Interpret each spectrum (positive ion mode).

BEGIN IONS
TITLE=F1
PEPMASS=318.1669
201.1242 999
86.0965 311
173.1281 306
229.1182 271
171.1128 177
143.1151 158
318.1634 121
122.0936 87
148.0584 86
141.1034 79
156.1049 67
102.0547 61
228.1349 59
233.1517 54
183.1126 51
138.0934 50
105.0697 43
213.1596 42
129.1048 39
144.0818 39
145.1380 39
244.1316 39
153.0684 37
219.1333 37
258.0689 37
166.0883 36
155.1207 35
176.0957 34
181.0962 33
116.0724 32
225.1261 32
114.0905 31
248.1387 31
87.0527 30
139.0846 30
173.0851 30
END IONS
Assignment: Ion formula probably C13H24N3O6+. This spectrum alone may not be enough to confirm it. RT 1.1 min.
Candidates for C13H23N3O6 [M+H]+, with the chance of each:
9% Asp-Ile-Ala, CCC(C)C(NC(=O)C(N)CC(=O)O)C(=O)NC(C)C(=O)O
5% Leu-Asp-Ala, CC(C)CC(N)C(=O)NC(CC(=O)O)C(=O)NC(C)C(=O)O
4% Asp-Leu-Ala, CC(C)CC(NC(=O)C(N)CC(=O)O)C(=O)NC(C)C(=O)O
82% not listed
Peak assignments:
86.0965 C5H12N+
102.0547 C4H8NO2+
105.0697 C8H9+
171.1128 C8H15N2O2+
173.1281 C8H17N2O2+
183.1126 C9H15N2O2+
201.1242 C9H17N2O3+
213.1596 C11H21N2O2+
228.1349 C10H18N3O3+ (C3H6O3 lost)
229.1182 C10H17N2O4+ (C3H7NO2 lost)
318.1634 C13H24N3O6+ precursor

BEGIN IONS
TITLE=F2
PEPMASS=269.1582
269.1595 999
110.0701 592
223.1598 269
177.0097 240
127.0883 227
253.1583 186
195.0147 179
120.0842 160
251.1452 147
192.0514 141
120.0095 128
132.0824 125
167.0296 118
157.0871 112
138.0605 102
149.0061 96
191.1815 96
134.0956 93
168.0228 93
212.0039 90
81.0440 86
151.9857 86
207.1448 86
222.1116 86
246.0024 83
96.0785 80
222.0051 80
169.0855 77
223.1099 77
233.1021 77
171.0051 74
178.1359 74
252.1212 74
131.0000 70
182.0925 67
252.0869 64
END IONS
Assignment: Small ions: 81.0440 C4H5N2+. RT 0.8 min.

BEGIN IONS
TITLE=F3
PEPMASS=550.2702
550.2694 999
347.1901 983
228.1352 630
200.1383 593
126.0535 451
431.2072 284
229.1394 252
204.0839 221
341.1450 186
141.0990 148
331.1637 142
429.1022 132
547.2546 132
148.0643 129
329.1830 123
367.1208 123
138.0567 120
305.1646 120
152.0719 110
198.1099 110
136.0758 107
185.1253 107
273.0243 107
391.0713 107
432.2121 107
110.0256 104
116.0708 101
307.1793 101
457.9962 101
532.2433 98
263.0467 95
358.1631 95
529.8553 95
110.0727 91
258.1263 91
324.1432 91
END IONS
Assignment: Neutral losses: C8H13NO5 to 347.1901. Small ions: 136.0758 C8H10NO+, 116.0708 C5H10NO2+. RT 1.0 min.

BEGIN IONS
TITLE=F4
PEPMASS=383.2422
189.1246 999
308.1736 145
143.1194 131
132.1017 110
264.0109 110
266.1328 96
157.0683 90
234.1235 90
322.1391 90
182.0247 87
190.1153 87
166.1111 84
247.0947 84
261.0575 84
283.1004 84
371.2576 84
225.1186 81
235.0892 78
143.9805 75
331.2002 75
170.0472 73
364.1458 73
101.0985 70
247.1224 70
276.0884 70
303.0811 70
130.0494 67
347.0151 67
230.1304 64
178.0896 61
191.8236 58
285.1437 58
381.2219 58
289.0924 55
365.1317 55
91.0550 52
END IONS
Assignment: Small ions: 132.1017 C6H14NO2+, 130.0494 C5H8NO3+. RT 1.1 min.

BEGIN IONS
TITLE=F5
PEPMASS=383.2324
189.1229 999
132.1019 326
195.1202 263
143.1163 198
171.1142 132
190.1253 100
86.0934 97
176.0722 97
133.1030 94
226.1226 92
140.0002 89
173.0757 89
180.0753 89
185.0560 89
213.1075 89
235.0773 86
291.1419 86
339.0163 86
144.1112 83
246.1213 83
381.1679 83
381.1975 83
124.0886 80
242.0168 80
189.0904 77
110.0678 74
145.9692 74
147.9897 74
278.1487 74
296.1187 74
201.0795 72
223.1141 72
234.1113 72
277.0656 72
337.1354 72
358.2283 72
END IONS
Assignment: Ion formula probably C23H31N2O3+. RT 1.0 min.
Peak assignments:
132.1019 C6H14NO2+
189.0904 C12H13O2+
189.1229 C8H17N2O3+
226.1226 C15H16NO+

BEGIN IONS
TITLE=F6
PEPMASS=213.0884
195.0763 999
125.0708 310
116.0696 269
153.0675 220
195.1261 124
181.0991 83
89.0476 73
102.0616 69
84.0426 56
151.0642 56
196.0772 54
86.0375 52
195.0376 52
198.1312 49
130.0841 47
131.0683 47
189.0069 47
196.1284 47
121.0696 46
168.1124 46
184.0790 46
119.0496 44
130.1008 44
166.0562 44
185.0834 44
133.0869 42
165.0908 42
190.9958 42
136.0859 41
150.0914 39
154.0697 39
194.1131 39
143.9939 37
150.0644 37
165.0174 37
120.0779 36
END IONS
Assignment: Ion formula probably C12H14NaO2+. This ion alone may not settle the call. RT 0.6 min.

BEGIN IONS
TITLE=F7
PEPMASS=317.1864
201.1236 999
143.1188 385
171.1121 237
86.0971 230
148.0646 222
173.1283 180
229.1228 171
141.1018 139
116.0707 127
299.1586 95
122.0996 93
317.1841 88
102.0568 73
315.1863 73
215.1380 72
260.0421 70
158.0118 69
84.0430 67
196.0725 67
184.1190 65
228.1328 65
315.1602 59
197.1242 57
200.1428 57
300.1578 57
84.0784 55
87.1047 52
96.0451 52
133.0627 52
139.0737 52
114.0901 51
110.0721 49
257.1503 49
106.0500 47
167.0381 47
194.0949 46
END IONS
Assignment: Ion formula probably C18H25N2O3+. RT 1.0 min.
Candidates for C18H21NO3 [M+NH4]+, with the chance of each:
10% Codeine, COc1ccc2c3c1OC1C(O)C=CC4C(C2)N(C)CCC341
5% Heterocodeine, COC1C=CC2C3Cc4ccc(O)c5c4C2(CCN3C)C1O5
85% not listed
Peak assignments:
86.0971 C5H12N+
96.0451 C5H6NO+
106.0500 C3H8NO3+
116.0707 C5H10NO2+
141.1018 C7H13N2O+
143.1188 C7H15N2O+
171.1121 C8H15N2O2+
173.1283 C8H17N2O2+
200.1428 C14H18N+
201.1236 C9H17N2O3+
229.1228 C15H17O2+ (C3H8N2O lost)
317.1841 C18H25N2O3+ precursor

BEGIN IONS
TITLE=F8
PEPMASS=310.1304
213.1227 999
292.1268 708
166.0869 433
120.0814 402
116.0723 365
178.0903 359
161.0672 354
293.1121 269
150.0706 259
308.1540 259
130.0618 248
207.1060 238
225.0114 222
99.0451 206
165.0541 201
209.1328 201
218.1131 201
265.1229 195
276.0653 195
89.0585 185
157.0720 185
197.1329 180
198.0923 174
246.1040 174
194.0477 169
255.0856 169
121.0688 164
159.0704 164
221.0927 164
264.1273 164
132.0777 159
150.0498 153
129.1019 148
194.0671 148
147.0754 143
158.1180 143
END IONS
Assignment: Small ions: 166.0869 C9H12NO2+, 158.1180 C8H16NO2+, 120.0814 C8H10N+. RT 0.7 min.

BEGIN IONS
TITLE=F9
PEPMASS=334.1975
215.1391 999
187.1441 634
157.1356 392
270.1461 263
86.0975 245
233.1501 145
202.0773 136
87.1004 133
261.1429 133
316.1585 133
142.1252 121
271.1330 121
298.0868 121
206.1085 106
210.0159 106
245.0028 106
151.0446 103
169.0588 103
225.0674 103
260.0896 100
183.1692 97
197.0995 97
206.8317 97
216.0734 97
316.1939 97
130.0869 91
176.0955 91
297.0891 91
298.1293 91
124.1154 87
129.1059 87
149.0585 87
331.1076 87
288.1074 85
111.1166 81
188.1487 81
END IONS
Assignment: Ion formula probably C14H28N3O6+. RT 1.0 min.

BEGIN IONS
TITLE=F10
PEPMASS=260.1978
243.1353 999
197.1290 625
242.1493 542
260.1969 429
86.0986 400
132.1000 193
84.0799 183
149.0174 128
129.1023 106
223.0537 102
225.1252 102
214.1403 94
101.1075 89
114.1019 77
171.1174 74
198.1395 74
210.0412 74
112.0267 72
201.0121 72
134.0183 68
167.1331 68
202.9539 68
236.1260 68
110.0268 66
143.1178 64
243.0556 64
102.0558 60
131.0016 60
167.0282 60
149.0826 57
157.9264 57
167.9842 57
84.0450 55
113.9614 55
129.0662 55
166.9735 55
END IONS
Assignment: Small ions: 143.1178 C7H15N2O+, 129.1023 C6H13N2O+, 129.0662 C5H9N2O2+, 114.1019 C5H12N3+, 101.1075 C5H13N2+, 84.0450 C4H6NO+. RT 1.0 min.

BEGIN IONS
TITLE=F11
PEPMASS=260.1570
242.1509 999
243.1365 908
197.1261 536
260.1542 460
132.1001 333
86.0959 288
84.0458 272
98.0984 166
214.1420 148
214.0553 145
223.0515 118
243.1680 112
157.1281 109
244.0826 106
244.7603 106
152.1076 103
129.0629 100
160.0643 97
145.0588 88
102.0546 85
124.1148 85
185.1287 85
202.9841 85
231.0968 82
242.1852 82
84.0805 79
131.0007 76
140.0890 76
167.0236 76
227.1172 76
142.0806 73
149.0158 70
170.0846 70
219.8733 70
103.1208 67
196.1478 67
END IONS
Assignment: Small ions: 86.0959 C5H12N+. RT 0.8 min.

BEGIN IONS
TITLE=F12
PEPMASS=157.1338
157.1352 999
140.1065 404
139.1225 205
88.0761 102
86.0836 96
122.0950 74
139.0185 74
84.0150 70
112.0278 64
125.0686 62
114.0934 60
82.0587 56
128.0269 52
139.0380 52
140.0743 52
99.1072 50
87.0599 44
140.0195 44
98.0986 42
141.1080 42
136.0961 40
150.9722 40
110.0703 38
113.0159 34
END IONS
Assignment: Neutral losses: NH3 to 140.1065, H2O to 139.1225. Candidate ion formulas, none certain: C8H17N2O+ 0.92. Top candidate: [M+H]+ of C8H16N2O. Under C8H17N2O+: main product ions: 140.1065 C8H14NO+, 139.1225 C8H15N2+, 88.0761 C4H10NO+. RT 0.6 min.

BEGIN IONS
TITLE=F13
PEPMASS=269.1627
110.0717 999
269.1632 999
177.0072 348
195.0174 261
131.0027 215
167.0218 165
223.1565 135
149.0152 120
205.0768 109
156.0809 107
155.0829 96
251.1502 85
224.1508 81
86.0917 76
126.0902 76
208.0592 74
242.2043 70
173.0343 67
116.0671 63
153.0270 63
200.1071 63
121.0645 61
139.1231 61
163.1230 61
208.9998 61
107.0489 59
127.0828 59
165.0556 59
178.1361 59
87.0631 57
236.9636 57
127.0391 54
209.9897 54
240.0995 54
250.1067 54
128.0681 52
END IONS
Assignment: Neutral losses: CH2O2 to 223.1565. Small ions: 163.1230 C10H15N2+, 139.1231 C8H15N2+. RT 0.9 min.

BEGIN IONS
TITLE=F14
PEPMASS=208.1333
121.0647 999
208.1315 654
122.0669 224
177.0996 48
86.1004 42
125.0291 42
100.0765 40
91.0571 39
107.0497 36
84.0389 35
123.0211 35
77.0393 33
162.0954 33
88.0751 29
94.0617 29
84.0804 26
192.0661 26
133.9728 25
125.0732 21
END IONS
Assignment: Candidate ion formulas, none certain: C12H18NO2+ 0.52. Top candidate: [M+H]+ of C12H17NO2. Under C12H18NO2+: main product ions: 121.0647 C8H9O+, 100.0765 C5H10NO+. RT 0.6 min.

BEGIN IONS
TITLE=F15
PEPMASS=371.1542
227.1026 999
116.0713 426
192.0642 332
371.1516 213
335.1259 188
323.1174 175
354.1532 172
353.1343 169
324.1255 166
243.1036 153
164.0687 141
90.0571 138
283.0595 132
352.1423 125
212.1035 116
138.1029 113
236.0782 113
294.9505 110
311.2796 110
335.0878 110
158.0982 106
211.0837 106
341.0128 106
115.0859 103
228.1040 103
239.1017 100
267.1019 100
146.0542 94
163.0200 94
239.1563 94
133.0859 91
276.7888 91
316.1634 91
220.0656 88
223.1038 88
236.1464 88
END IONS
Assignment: Small ions: 133.0859 C6H13O3+, 116.0713 C5H10NO2+. RT 0.9 min.

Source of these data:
Sample origin: Homo sapiens
MS platform: maXis
Study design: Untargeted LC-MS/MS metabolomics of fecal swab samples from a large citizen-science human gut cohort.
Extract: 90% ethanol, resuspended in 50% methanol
Material: feces
Clinical group: unhealthy (not otherwise specified)
Title: AmericanGut3K dataset
